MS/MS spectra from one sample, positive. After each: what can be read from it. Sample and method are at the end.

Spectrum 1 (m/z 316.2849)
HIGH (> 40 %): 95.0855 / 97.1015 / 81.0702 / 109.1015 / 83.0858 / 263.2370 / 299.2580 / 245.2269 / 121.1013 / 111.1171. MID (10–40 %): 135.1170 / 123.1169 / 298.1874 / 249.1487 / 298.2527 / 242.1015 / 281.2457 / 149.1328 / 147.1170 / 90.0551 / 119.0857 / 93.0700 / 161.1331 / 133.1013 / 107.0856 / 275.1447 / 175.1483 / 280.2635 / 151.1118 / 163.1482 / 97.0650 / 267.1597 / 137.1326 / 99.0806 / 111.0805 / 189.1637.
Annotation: By mass alone: 111.1171 C8H15+, 111.0805 C7H11O+, 109.1015 C8H13+, 107.0856 C8H11+, 99.0806 C6H11O+, 97.1015 C7H13+, 97.0650 C6H9O+, 95.0855 C7H11+, 93.0700 C7H9+, 90.0551 C3H8NO2+, 83.0858 C6H11+, 81.0702 C6H9+. No confident formula. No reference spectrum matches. Observed at 9.1 min.

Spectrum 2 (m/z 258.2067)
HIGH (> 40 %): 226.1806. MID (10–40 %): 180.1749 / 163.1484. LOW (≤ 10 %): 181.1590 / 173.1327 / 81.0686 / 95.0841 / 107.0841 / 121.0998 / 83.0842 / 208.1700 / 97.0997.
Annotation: No confident formula. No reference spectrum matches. Observed at 9.2 min.

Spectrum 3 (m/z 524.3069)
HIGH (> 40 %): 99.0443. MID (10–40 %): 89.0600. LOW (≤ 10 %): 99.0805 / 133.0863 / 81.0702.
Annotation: By mass alone: 133.0863 C6H13O3+, 99.0805 C6H11O+, 99.0443 C5H7O2+, 89.0600 C4H9O2+. No confident formula. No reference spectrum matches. Observed at 8.3 min.

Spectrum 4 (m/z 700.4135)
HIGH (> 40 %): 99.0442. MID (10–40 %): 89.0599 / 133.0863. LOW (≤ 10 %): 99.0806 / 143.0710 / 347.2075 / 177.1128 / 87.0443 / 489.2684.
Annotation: By mass alone: 143.0710 C7H11O3+, 133.0863 C6H13O3+, 99.0806 C6H11O+, 99.0442 C5H7O2+, 89.0599 C4H9O2+, 87.0443 C4H7O2+. Possible markers: 89.0599 (polyethylene glycol unit). No confident formula. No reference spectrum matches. Observed at 8.3 min.

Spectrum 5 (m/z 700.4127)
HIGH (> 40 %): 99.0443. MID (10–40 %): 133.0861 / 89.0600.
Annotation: By mass alone: 133.0861 C6H13O3+, 99.0443 C5H7O2+, 89.0600 C4H9O2+. No confident formula. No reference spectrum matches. Observed at 8.7 min.

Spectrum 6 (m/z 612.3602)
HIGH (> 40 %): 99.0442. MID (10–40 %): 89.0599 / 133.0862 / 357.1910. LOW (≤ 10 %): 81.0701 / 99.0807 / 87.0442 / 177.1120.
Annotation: By mass alone: 133.0862 C6H13O3+, 99.0442 C5H7O2+, 89.0599 C4H9O2+, 81.0701 C6H9+. Possible markers: 133.0862 (polyethylene glycol unit), 89.0599 (polyethylene glycol unit). No confident formula. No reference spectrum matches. Observed at 8.4 min.

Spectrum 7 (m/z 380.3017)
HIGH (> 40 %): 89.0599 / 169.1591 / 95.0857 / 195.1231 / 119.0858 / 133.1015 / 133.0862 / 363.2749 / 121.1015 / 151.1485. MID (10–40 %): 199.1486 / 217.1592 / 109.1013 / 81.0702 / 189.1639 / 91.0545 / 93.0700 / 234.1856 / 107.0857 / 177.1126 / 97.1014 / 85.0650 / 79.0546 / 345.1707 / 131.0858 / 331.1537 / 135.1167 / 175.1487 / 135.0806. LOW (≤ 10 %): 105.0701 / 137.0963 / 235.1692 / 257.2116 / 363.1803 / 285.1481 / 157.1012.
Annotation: By mass alone: 169.1591 C11H21O+, 157.1012 C12H13+, 151.1485 C11H19+, 137.0963 C9H13O+, 135.1167 C10H15+, 135.0806 C9H11O+, 133.1015 C10H13+, 133.0862 C6H13O3+, 131.0858 C10H11+, 121.1015 C9H13+, 119.0858 C9H11+, 109.1013 C8H13+, 107.0857 C8H11+, 105.0701 C8H9+, 97.1014 C7H13+, 95.0857 C7H11+, 93.0700 C7H9+, 91.0545 C7H7+, 89.0599 C4H9O2+, 85.0650 C5H9O+, 81.0702 C6H9+, 79.0546 C6H7+. Possible markers: 133.0862 (polyethylene glycol unit), 91.0545 (benzyl or tropylium), 89.0599 (polyethylene glycol unit). No confident formula. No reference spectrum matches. Observed at 8.5 min.

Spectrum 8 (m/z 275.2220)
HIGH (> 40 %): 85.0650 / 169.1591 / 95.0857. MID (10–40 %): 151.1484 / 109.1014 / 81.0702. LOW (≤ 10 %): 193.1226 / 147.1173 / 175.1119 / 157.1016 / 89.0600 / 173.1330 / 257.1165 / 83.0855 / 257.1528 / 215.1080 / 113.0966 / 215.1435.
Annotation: By mass alone: 169.1591 C11H21O+, 89.0600 C4H9O2+, 85.0650 C5H9O+. No confident formula. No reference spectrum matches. Observed at 8.4 min.

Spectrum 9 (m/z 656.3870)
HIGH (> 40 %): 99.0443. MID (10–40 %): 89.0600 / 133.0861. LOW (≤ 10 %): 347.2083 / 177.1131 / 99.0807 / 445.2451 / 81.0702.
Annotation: By mass alone: 133.0861 C6H13O3+, 99.0807 C6H11O+, 99.0443 C5H7O2+, 89.0600 C4H9O2+. Possible markers: 89.0600 (polyethylene glycol unit). No confident formula. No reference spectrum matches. Observed at 8.3 min.

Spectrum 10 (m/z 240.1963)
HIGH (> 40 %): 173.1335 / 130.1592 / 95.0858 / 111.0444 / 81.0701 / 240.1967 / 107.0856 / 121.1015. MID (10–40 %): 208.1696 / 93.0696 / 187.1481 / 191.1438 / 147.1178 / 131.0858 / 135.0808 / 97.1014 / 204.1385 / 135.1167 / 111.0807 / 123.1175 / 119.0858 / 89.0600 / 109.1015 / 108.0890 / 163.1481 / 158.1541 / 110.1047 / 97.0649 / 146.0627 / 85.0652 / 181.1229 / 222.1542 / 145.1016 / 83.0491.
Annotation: By mass alone: 163.1481 C12H19+, 158.1541 C9H20NO+, 135.1167 C10H15+, 130.1592 C8H20N+, 123.1175 C9H15+, 121.1015 C9H13+, 111.0807 C7H11O+, 111.0444 C6H7O2+, 109.1015 C8H13+, 107.0856 C8H11+, 97.1014 C7H13+, 97.0649 C6H9O+, 95.0858 C7H11+, 93.0696 C7H9+, 89.0600 C4H9O2+, 85.0652 C5H9O+, 83.0491 C5H7O+, 81.0701 C6H9+. No confident formula. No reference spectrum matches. Observed at 8.8 min.

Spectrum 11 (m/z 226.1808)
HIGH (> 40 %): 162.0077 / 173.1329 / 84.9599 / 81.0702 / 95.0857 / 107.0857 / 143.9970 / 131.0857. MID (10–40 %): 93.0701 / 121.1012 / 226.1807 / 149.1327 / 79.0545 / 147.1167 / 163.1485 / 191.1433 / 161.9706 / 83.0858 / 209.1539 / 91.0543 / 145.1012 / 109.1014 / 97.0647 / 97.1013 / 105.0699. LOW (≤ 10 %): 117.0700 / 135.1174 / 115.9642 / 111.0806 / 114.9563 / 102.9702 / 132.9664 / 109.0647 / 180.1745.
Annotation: By mass alone: 163.1485 C12H19+, 149.1327 C11H17+, 135.1174 C10H15+, 121.1012 C9H13+, 111.0806 C7H11O+, 109.1014 C8H13+, 107.0857 C8H11+, 97.1013 C7H13+, 97.0647 C6H9O+, 95.0857 C7H11+, 93.0701 C7H9+, 83.0858 C6H11+, 81.0702 C6H9+, 79.0545 C6H7+. No confident formula. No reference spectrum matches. Observed at 8.8 min.

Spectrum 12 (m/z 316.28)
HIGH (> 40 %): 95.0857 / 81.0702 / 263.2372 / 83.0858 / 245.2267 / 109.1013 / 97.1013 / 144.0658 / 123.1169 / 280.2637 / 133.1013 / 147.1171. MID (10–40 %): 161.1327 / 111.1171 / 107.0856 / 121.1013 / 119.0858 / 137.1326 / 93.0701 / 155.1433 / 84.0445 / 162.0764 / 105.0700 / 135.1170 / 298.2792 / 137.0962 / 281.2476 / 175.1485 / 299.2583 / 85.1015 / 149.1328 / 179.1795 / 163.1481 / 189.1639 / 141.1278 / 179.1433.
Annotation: By mass alone: 111.1171 C8H15+, 109.1013 C8H13+, 107.0856 C8H11+, 105.0700 C8H9+, 97.1013 C7H13+, 95.0857 C7H11+, 93.0701 C7H9+, 85.1015 C6H13+, 84.0445 C4H6NO+, 83.0858 C6H11+, 81.0702 C6H9+. Possible markers: 84.0445 (glutamate or glutamine fragment). No confident formula. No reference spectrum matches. Observed at 9.4 min.

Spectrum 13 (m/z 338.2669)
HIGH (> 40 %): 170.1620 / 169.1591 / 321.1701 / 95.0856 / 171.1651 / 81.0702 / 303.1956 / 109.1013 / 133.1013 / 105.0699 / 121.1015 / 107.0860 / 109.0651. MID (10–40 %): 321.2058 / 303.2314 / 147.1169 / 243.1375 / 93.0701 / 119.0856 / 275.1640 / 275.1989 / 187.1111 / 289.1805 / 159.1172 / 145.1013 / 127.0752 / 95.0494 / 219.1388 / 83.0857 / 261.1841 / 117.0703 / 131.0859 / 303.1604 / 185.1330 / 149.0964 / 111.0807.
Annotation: By mass alone: 169.1591 C11H21O+, 133.1013 C10H13+, 131.0859 C10H11+, 127.0752 C7H11O2+, 121.1015 C9H13+, 119.0856 C9H11+, 117.0703 C9H9+, 111.0807 C7H11O+, 109.1013 C8H13+, 109.0651 C7H9O+, 107.0860 C8H11+, 105.0699 C8H9+, 95.0856 C7H11+, 95.0494 C6H7O+, 93.0701 C7H9+, 83.0857 C6H11+, 81.0702 C6H9+. No confident formula. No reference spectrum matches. Observed at 9.3 min.

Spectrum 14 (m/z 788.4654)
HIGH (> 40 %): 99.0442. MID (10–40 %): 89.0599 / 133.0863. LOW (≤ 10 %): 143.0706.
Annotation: By mass alone: 133.0863 C6H13O3+, 99.0442 C5H7O2+, 89.0599 C4H9O2+. Possible markers: 89.0599 (polyethylene glycol unit). No confident formula. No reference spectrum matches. Observed at 8.6 min.

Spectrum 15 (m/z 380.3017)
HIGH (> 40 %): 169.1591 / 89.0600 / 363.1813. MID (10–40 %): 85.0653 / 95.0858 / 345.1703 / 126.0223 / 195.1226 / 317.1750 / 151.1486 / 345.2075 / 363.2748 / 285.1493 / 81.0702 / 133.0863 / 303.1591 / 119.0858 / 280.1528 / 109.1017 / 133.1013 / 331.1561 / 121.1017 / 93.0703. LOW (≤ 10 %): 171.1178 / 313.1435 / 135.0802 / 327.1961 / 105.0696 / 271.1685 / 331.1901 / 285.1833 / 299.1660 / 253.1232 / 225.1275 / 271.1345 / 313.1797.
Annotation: By mass alone: 169.1591 C11H21O+, 151.1486 C11H19+, 135.0802 C9H11O+, 133.1013 C10H13+, 133.0863 C6H13O3+, 121.1017 C9H13+, 119.0858 C9H11+, 109.1017 C8H13+, 105.0696 C8H9+, 95.0858 C7H11+, 93.0703 C7H9+, 89.0600 C4H9O2+, 85.0653 C5H9O+, 81.0702 C6H9+. Possible markers: 133.0863 (polyethylene glycol unit), 89.0600 (polyethylene glycol unit). No confident formula. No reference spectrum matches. Observed at 8.7 min.

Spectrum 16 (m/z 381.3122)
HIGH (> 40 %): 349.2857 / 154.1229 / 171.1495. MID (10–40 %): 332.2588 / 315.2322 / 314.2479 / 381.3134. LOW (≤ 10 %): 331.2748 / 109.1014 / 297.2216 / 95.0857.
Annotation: By mass alone: 171.1495 C9H19N2O+, 154.1229 C9H16NO+, 109.1014 C8H13+. No confident formula. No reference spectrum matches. Observed at 9.5 min.

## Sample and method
Source given for the study: environmental samples
MS platform: Q Exactive
Preparation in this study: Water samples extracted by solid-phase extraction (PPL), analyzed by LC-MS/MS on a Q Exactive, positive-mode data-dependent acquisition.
Extract: solid-phase extraction (PPL)
Setting: coral reef, Moorea
Material: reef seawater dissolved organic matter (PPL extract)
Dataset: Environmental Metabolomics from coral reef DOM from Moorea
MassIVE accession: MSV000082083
